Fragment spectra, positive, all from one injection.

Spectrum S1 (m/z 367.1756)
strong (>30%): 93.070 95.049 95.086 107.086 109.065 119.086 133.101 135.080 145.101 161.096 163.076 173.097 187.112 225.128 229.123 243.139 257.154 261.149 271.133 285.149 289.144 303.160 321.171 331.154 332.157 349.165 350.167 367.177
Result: Likely formula C19H26O7 ([M+H]+, ion C19H27O7+). It comes off at 6.5 min.
Peak assignments: m/z 93.070 C7H9+; m/z 95.049 C6H7O+; m/z 95.086 C7H11+; m/z 107.086 C8H11+; m/z 109.065 C7H9O+; m/z 119.086 C9H11+; m/z 133.101 C10H13+; m/z 135.080 C9H11O+; m/z 145.101 C11H13+; m/z 161.096 C11H13O+; m/z 163.076 C10H11O2+; m/z 173.097 C12H13O+; m/z 187.112 C13H15O+; m/z 225.128 C16H17O+; m/z 229.123 C15H17O2+; m/z 243.139 C16H19O2+; m/z 257.154 C17H21O2+; m/z 261.149 C16H21O3+; m/z 271.133 C17H19O3+ (C2H8O4 lost); m/z 285.149 C18H21O3+ (CH6O4 lost); m/z 289.144 C17H21O4+ (C2H6O3 lost); m/z 303.160 C18H23O4+ (CH2O2 + H2O lost); m/z 321.171 C18H25O5+ (CH2O2 lost); m/z 331.154 C19H23O5+ (2 H2O lost); m/z 349.165 C19H25O6+ (H2O lost); m/z 367.177 C19H27O7+ (precursor)

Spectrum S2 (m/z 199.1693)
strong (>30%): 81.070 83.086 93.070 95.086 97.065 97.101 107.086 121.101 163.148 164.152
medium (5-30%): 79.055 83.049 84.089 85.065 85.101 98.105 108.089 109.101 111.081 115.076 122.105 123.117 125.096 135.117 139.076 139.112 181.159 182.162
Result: Tentatively 5-Dodecanolide, CCCCCCCC1CCCC(=O)O1 (C12H22O2, [M+H]+). Likely class: Lactones. It comes off at 6.6 min.
Peak assignments: m/z 79.055 C6H7+; m/z 81.070 C6H9+; m/z 83.049 C5H7O+; m/z 83.086 C6H11+; m/z 85.065 C5H9O+; m/z 85.101 C6H13+; m/z 93.070 C7H9+; m/z 95.086 C7H11+; m/z 97.065 C6H9O+; m/z 97.101 C7H13+; m/z 107.086 C8H11+ (C4H12O2 lost); m/z 109.101 C8H13+ (C4H10O2 lost); m/z 111.081 C7H11O+ (C5H12O lost); m/z 115.076 C6H11O2+ (C6H12 lost); m/z 121.101 C9H13+ (C3H10O2 lost); m/z 123.117 C9H15+ (C3H8O2 lost); m/z 125.096 C8H13O+ (C4H10O lost); m/z 135.117 C10H15+ (C2H8O2 lost); m/z 139.112 C9H15O+ (C3H8O lost); m/z 163.148 C12H19+ (2 H2O lost); m/z 181.159 C12H21O+ (H2O lost)
Structure candidates for C12H22O2 [M+H]+, most likely first: 0.69 5-Dodecanolide, CCCCCCCC1CCCC(=O)O1; 0.05 gamma-Dodecalactone, CCCCCCCCC1CCC(=O)O1; 0.05 7-Hexyloxepan-2-one, CCCCCCC1CCCCC(=O)O1; 0.21 something else

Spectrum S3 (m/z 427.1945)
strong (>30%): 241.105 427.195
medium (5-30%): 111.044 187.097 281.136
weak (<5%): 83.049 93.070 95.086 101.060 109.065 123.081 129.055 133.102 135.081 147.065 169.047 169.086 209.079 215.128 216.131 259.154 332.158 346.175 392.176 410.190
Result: Likely formula C19H32O9 ([M+Na]+, ion C19H32NaO9+). Another ion of the same compound would help confirm this. It comes off at 6.9 min.
Peak assignments: m/z 83.049 C5H7O+; m/z 101.060 C5H9O2+; m/z 111.044 C6H7O2+; m/z 123.081 C8H11O+; m/z 129.055 C6H9O3+; m/z 169.047 C6H10NaO4+; m/z 169.086 C9H13O3+; m/z 187.097 C9H15O4+; m/z 209.079 C9H14NaO4+; m/z 215.128 C11H19O4+; m/z 241.105 C10H18NaO5+; m/z 259.154 C13H23O5+; m/z 281.136 C13H22NaO5+; m/z 427.195 C19H32NaO9+ (precursor)

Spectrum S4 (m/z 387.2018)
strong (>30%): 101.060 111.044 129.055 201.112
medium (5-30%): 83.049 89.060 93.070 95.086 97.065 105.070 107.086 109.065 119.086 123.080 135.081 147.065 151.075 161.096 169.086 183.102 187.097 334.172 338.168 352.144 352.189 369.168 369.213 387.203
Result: Likely formula C19H30O8 ([M+H]+, ion C19H31O8+). It comes off at 7.1 min.
Peak assignments: m/z 83.049 C5H7O+; m/z 89.060 C4H9O2+; m/z 93.070 C7H9+; m/z 95.086 C7H11+; m/z 97.065 C6H9O+; m/z 101.060 C5H9O2+; m/z 105.070 C8H9+; m/z 107.086 C8H11+; m/z 109.065 C7H9O+; m/z 111.044 C6H7O2+; m/z 119.086 C9H11+; m/z 123.080 C8H11O+; m/z 129.055 C6H9O3+; m/z 135.081 C9H11O+; m/z 147.065 C6H11O4+; m/z 151.075 C9H11O2+; m/z 161.096 C11H13O+; m/z 169.086 C9H13O3+; m/z 183.102 C10H15O3+; m/z 187.097 C9H15O4+; m/z 201.112 C10H17O4+; m/z 387.203 C19H31O8+ (precursor)

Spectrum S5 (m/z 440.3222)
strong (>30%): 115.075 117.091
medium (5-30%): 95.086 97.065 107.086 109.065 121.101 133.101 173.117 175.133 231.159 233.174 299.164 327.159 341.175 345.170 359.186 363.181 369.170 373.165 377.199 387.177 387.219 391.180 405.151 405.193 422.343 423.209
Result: Likely formula C21H42O8 ([M+NH4]+, ion C21H46NO8+). Likely class: Organooxygen compounds. This scan alone may not settle the call. It comes off at 7.1 min.
Peak assignments: m/z 95.086 C7H11+; m/z 97.065 C6H9O+; m/z 107.086 C8H11+; m/z 109.065 C7H9O+; m/z 115.075 C6H11O2+; m/z 117.091 C6H13O2+; m/z 121.101 C9H13+; m/z 133.101 C10H13+; m/z 173.117 C9H17O3+; m/z 175.133 C9H19O3+; m/z 231.159 C12H23O4+; m/z 233.174 C12H25O4+

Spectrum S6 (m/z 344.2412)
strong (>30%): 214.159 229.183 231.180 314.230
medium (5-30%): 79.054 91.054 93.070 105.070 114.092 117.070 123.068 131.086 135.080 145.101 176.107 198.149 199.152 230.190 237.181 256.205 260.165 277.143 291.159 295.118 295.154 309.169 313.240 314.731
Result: Losses from the precursor: CH2O to 314.230. Small ions: 145.101 C11H13+, 135.080 C9H11O+, 131.086 C10H11+, 117.070 C9H9+, 114.092 C6H12NO+, 105.070 C8H9+, 93.070 C7H9+, 91.054 C7H7+, 79.054 C6H7+. It comes off at 7.1 min.

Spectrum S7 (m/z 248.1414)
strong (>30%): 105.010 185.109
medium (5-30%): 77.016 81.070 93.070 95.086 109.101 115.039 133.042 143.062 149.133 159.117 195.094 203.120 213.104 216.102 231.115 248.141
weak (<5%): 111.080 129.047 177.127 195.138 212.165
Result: Best ion formula, uncertain: C12H23ClNO2+. It comes off at 7.2 min.
Peak assignments: m/z 77.016 C3H6Cl+; m/z 81.070 C6H9+; m/z 93.070 C7H9+; m/z 95.086 C7H11+; m/z 105.010 C4H6ClO+; m/z 109.101 C8H13+; m/z 129.047 C7H10Cl+; m/z 133.042 C6H10ClO+; m/z 143.062 C8H12Cl+; m/z 149.133 C11H17+ (CH6ClNO2 lost); m/z 185.109 C11H18Cl+ (CH5NO2 lost); m/z 195.094 C12H16Cl+ (2 H2O + NH3 lost); m/z 203.120 C11H20ClO+ (CH3NO lost); m/z 213.104 C12H18ClO+ (H2O + NH3 lost); m/z 231.115 C12H20ClO2+ (NH3 lost); m/z 248.141 C12H23ClNO2+ (precursor)

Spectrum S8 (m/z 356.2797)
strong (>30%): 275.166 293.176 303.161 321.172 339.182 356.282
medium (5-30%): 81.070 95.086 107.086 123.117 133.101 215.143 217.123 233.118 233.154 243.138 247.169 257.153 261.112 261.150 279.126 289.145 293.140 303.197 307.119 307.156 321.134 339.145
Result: Small ions: 133.101 C10H13+, 123.117 C9H15+, 107.086 C8H11+, 95.086 C7H11+, 81.070 C6H9+. It comes off at 7.2 min.

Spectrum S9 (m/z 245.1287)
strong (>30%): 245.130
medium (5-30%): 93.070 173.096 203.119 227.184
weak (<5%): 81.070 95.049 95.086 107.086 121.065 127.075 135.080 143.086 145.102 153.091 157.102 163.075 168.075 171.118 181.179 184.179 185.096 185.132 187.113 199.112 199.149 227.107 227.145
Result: Best ion formula, uncertain: C14H17N2O2+. It comes off at 7.3 min.
Peak assignments: m/z 81.070 C6H9+; m/z 93.070 C7H9+; m/z 95.049 C6H7O+; m/z 95.086 C7H11+; m/z 107.086 C8H11+; m/z 121.065 C8H9O+; m/z 127.075 C7H11O2+; m/z 135.080 C9H11O+; m/z 143.086 C11H11+; m/z 145.102 C11H13+; m/z 153.091 C9H13O2+ (C5H4N2 lost); m/z 157.102 C12H13+ (C2H4N2O2 lost); m/z 163.075 C10H11O2+ (C4H6N2 lost); m/z 171.118 C13H15+ (CH2N2O2 lost); m/z 173.096 C12H13O+ (C2H4N2O lost); m/z 185.096 C13H13O+ (CH4N2O lost); m/z 203.119 C12H15N2O+ (C2H2O lost); m/z 245.130 C14H17N2O2+ (precursor)

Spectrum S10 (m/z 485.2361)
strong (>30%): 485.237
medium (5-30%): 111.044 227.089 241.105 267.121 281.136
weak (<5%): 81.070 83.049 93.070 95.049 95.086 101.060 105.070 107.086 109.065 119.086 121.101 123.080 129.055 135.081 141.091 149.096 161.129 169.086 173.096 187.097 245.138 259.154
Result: Likely formula C22H38O10 ([M+Na]+, ion C22H38NaO10+). It comes off at 7.4 min.
Peak assignments: m/z 81.070 C6H9+; m/z 83.049 C5H7O+; m/z 93.070 C7H9+; m/z 95.049 C6H7O+; m/z 95.086 C7H11+; m/z 101.060 C5H9O2+; m/z 105.070 C8H9+; m/z 107.086 C8H11+; m/z 109.065 C7H9O+; m/z 111.044 C6H7O2+; m/z 119.086 C9H11+; m/z 121.101 C9H13+; m/z 123.080 C8H11O+; m/z 129.055 C6H9O3+; m/z 135.081 C9H11O+; m/z 141.091 C8H13O2+; m/z 149.096 C10H13O+; m/z 169.086 C9H13O3+; m/z 173.096 C12H13O+; m/z 187.097 C9H15O4+; m/z 227.089 C9H16NaO5+; m/z 241.105 C10H18NaO5+; m/z 245.138 C12H21O5+; m/z 259.154 C13H23O5+; m/z 267.121 C12H20NaO5+; m/z 281.136 C13H22NaO5+; m/z 485.237 C22H38NaO10+ (precursor)

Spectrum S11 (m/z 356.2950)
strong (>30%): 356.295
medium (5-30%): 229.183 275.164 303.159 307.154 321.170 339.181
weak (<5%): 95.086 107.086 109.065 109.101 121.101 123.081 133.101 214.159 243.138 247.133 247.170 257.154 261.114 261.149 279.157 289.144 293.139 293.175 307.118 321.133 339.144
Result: Small ions: 133.101 C10H13+, 123.081 C8H11O+, 121.101 C9H13+, 109.101 C8H13+, 109.065 C7H9O+, 107.086 C8H11+, 95.086 C7H11+. It comes off at 7.4 min.

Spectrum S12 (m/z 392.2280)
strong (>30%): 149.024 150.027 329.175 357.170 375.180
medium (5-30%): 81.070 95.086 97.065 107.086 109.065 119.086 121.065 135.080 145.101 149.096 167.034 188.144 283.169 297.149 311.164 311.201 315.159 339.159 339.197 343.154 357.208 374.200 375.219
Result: Small ions: 149.096 C10H13O+, 145.101 C11H13+, 135.080 C9H11O+, 121.065 C8H9O+, 119.086 C9H11+, 109.065 C7H9O+, 107.086 C8H11+, 97.065 C6H9O+, 95.086 C7H11+, 81.070 C6H9+. It comes off at 7.4 min.

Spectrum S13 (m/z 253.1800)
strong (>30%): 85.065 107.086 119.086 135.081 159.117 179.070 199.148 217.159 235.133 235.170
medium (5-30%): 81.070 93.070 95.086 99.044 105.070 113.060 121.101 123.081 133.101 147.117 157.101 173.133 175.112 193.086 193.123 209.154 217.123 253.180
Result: Likely formula C15H24O3 ([M+H]+, ion C15H25O3+). It comes off at 7.5 min.
Peak assignments: m/z 81.070 C6H9+; m/z 85.065 C5H9O+; m/z 93.070 C7H9+; m/z 95.086 C7H11+; m/z 99.044 C5H7O2+; m/z 105.070 C8H9+; m/z 107.086 C8H11+; m/z 113.060 C6H9O2+; m/z 119.086 C9H11+; m/z 121.101 C9H13+; m/z 123.081 C8H11O+; m/z 133.101 C10H13+; m/z 135.081 C9H11O+; m/z 147.117 C11H15+; m/z 157.101 C12H13+ (C3H12O3 lost); m/z 159.117 C12H15+ (C3H10O3 lost); m/z 173.133 C13H17+ (C2H8O3 lost); m/z 175.112 C12H15O+ (C3H10O2 lost); m/z 193.123 C12H17O2+ (C3H8O lost); m/z 199.148 C15H19+ (3 H2O lost); m/z 209.154 C13H21O2+ (C2H4O lost); m/z 217.159 C15H21O+ (2 H2O lost); m/z 235.170 C15H23O2+ (H2O lost); m/z 253.180 C15H25O3+ (precursor)

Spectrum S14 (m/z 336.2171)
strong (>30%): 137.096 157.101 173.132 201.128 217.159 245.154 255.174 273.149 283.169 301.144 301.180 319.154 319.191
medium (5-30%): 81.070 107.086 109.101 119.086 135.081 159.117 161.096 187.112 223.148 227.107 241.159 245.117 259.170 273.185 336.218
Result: Likely formula C19H26O4 ([M+NH4]+, ion C19H30NO4+). It comes off at 7.7 min.
Peak assignments: m/z 81.070 C6H9+; m/z 107.086 C8H11+; m/z 109.101 C8H13+; m/z 119.086 C9H11+; m/z 135.081 C9H11O+; m/z 137.096 C9H13O+; m/z 157.101 C12H13+; m/z 159.117 C12H15+; m/z 161.096 C11H13O+; m/z 173.132 C13H17+; m/z 187.112 C13H15O+; m/z 201.128 C14H17O+; m/z 217.159 C15H21O+; m/z 223.148 C17H19+; m/z 241.159 C17H21O+ (C2H9NO3 lost); m/z 245.154 C16H21O2+ (C3H9NO2 lost); m/z 255.174 C18H23O+ (CH7NO3 lost); m/z 259.170 C17H23O2+ (C2H7NO2 lost); m/z 273.149 C17H21O3+ (C2H9NO lost); m/z 273.185 C18H25O2+ (CH5NO2 lost); m/z 283.169 C19H23O2+ (2 H2O + NH3 lost); m/z 301.180 C19H25O3+ (H2O + NH3 lost); m/z 319.191 C19H27O4+ (NH3 lost); m/z 336.218 C19H30NO4+ (precursor)

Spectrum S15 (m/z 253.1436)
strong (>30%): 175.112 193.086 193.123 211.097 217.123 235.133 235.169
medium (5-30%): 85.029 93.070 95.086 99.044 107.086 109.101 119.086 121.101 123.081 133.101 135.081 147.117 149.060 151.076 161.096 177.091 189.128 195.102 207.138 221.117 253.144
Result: Likely formula C14H20O4 ([M+H]+, ion C14H21O4+). It comes off at 7.8 min.
Peak assignments: m/z 85.029 C4H5O2+; m/z 93.070 C7H9+; m/z 95.086 C7H11+; m/z 99.044 C5H7O2+; m/z 107.086 C8H11+; m/z 109.101 C8H13+; m/z 119.086 C9H11+; m/z 121.101 C9H13+; m/z 123.081 C8H11O+; m/z 133.101 C10H13+; m/z 135.081 C9H11O+; m/z 147.117 C11H15+; m/z 149.060 C9H9O2+; m/z 151.076 C9H11O2+; m/z 161.096 C11H13O+ (C3H8O3 lost); m/z 175.112 C12H15O+ (C2H6O3 lost); m/z 177.091 C11H13O2+ (C3H8O2 lost); m/z 189.128 C13H17O+ (CH2O2 + H2O lost); m/z 193.086 C11H13O3+ (C3H8O lost); m/z 193.123 C12H17O2+ (C2H4O2 lost); m/z 195.102 C11H15O3+ (C3H6O lost); m/z 207.138 C13H19O2+ (CH2O2 lost); m/z 211.097 C11H15O4+ (C3H6 lost); m/z 217.123 C14H17O2+ (2 H2O lost); m/z 221.117 C13H17O3+ (CH4O lost); m/z 235.133 C14H19O3+ (H2O lost); m/z 253.144 C14H21O4+ (precursor)
Structure candidates for C14H20O4 [M+H]+, most likely first: 0.08 Talaperoxide d, CC1(C)CCC(=O)C2(C)OOC3CC12CCC3=O; 0.05 CC1CCC2CC(=O)OC3OC4(C)CCC1C23O4; 0.87 something else

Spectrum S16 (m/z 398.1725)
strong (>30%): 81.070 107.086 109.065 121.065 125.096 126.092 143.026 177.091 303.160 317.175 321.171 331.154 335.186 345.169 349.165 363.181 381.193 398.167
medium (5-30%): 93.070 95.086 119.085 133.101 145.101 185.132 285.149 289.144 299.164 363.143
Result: Small ions: 145.101 C11H13+, 133.101 C10H13+, 126.092 C7H12NO+, 125.096 C8H13O+, 121.065 C8H9O+, 119.085 C9H11+, 109.065 C7H9O+, 107.086 C8H11+, 95.086 C7H11+, 93.070 C7H9+, 81.070 C6H9+. It comes off at 7.8 min.

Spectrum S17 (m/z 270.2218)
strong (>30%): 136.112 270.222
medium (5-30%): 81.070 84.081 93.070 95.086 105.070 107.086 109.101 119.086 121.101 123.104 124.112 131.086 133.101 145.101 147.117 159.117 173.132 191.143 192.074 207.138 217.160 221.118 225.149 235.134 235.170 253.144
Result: Best ion formula, uncertain: C19H28N+. It comes off at 7.8 min.
Peak assignments: m/z 81.070 C6H9+; m/z 84.081 C5H10N+; m/z 93.070 C7H9+; m/z 95.086 C7H11+; m/z 105.070 C8H9+; m/z 107.086 C8H11+; m/z 109.101 C8H13+; m/z 119.086 C9H11+; m/z 121.101 C9H13+; m/z 124.112 C8H14N+; m/z 131.086 C10H11+; m/z 133.101 C10H13+; m/z 136.112 C9H14N+; m/z 145.101 C11H13+; m/z 147.117 C11H15+; m/z 159.117 C12H15+; m/z 173.132 C13H17+ (C6H11N lost); m/z 270.222 C19H28N+ (precursor)
Structure candidates for C19H27N [M+H]+, most likely first: 0.09 C=C(C=CCC#CC)N(C)CC1=CCCCCC=CC1; 0.05 C=C(N)C=C(C)C=CC=C(C)C=CC1=CCCCC1C; 0.05 CC(C=CC=C1C=C(C2=CCCCC2)CCC1)=CCN; 0.03 C=CC=C(C=CC)C(C)=NC(C)=C(CC)C(=C)C(=C)C; 0.78 something else

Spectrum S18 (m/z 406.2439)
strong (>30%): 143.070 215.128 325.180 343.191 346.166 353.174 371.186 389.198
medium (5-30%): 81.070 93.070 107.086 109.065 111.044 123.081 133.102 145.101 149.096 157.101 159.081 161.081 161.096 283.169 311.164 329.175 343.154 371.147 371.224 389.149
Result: Likely formula C19H32O8 ([M+NH4]+, ion C19H36NO8+). This scan alone may not settle the call. It comes off at 7.8 min.
Peak assignments: m/z 81.070 C6H9+; m/z 93.070 C7H9+; m/z 107.086 C8H11+; m/z 109.065 C7H9O+; m/z 111.044 C6H7O2+; m/z 123.081 C8H11O+; m/z 133.102 C10H13+; m/z 143.070 C7H11O3+; m/z 145.101 C11H13+; m/z 149.096 C10H13O+; m/z 157.101 C12H13+; m/z 159.081 C11H11O+; m/z 161.081 C7H13O4+; m/z 161.096 C11H13O+; m/z 215.128 C11H19O4+

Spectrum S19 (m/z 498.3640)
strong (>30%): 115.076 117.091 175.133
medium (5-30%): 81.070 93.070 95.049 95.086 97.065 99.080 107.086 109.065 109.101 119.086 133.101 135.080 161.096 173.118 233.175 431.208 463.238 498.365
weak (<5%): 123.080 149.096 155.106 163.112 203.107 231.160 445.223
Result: Likely formula C24H48O9 ([M+NH4]+, ion C24H52NO9+). It comes off at 7.9 min.
Peak assignments: m/z 81.070 C6H9+; m/z 93.070 C7H9+; m/z 95.049 C6H7O+; m/z 95.086 C7H11+; m/z 97.065 C6H9O+; m/z 99.080 C6H11O+; m/z 107.086 C8H11+; m/z 109.065 C7H9O+; m/z 109.101 C8H13+; m/z 115.076 C6H11O2+; m/z 117.091 C6H13O2+; m/z 119.086 C9H11+; m/z 123.080 C8H11O+; m/z 133.101 C10H13+; m/z 135.080 C9H11O+; m/z 149.096 C10H13O+; m/z 155.106 C9H15O2+; m/z 161.096 C11H13O+; m/z 163.112 C11H15O+; m/z 173.118 C9H17O3+; m/z 175.133 C9H19O3+; m/z 203.107 C13H15O2+; m/z 231.160 C12H23O4+; m/z 233.175 C12H25O4+; m/z 498.365 C24H52NO9+ (precursor)

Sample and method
Source given for the study: Ocean Environmental Samples
MS platform: Q Exactive
Sample: method: Q Exactive
Dataset: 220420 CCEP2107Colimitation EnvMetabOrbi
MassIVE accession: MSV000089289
